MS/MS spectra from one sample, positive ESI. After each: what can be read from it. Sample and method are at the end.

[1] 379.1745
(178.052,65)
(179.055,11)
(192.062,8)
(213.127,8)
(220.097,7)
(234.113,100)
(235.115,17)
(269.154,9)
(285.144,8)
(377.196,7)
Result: Best ion formula, uncertain: C20H27O7+. This scan alone may not settle the call. Much of the strong signal is not assigned to this ion. RT 3.7 min.

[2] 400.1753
(129.056,11)
(143.049,22) <C10H7O+>
(232.062,15) <C12H10NO4+>
(245.152,11)
(251.142,18)
(281.152,16)
(297.149,100) <C19H21O3+>
(301.181,12) <C19H25O3+ loss of C3HNO3>
(354.168,24)
(376.965,11)
Result: Composition C22H26NO6+; not identified further. This scan alone may not settle the call. Estimated probability 0.95. RT 3.9 min.

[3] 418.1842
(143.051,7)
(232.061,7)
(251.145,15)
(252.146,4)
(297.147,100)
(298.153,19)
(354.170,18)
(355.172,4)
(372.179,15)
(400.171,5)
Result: Best ion formula, uncertain: C22H28NO7+. This scan alone may not settle the call. RT 3.9 min.

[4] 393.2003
(164.036,4)
(165.021,2)
(166.050,2)
(178.051,75) <C9H8NO3+>
(179.055,11)
(192.065,26) <C10H10NO3+>
(234.113,100) <C13H16NO3+>
(235.117,15)
(278.099,3)
(391.211,3)
Result: Best ion formula, uncertain: C20H29N2O6+. Estimated probability 0.66. RT 4.0 min.

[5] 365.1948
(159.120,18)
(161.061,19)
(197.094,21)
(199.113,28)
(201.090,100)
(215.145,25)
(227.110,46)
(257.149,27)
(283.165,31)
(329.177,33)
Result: Ion C20H29O6+, likely [M+H]+ of C20H28O6; structure open. RT 4.0 min.

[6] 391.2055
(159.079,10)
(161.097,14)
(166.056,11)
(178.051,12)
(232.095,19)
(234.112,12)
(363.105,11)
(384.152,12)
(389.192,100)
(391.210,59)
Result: Best ion formula, uncertain: C20H32NaO6+. This scan alone may not settle the call. RT 3.9 min.

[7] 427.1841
(161.096,11)
(161.133,14) <C12H17+>
(202.107,18) <C9H16NO4+>
(241.196,18)
(259.202,24)
(268.098,100) <C16H14NO3+>
(269.098,24) <C20H13O+>
(287.200,18)
(305.211,17)
(334.239,19)
Result: Best ion formula, uncertain: C23H27N2O6+. This scan alone may not settle the call. Estimated probability 0.52. RT 4.1 min.

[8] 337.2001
(135.118,43) <C10H15+>
(147.119,22) <C11H15+>
(159.116,25)
(163.112,27) <C11H15O+>
(171.116,27)
(175.149,28) <C13H19+>
(227.179,100) <C17H23+>
(245.191,70) <C17H25O+ loss of C2H4O4>
(246.193,28)
(255.176,24) <C18H23O+ loss of CH6O4>
Result: Ion C19H29O5+, likely [M+H]+ of C19H28O5; structure open. This scan alone may not settle the call. Estimated probability 0.75. RT 4.0 min.

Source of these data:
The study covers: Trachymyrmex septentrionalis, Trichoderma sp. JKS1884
Mass spectrometer: maXis
Study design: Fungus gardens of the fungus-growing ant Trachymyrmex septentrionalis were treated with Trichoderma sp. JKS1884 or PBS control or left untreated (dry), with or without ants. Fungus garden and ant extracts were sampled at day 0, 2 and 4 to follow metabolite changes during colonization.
Extract: dichloromethane:methanol 2:1
Material: fungus garden
Time: day 2
Treatment: untreated (dry)
Title: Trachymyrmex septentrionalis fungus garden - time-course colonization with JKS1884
Keywords: Fungal garden, Ants, Trachymyrmex septentrionalis, Fungus-growing ants, Trichoderma sp.
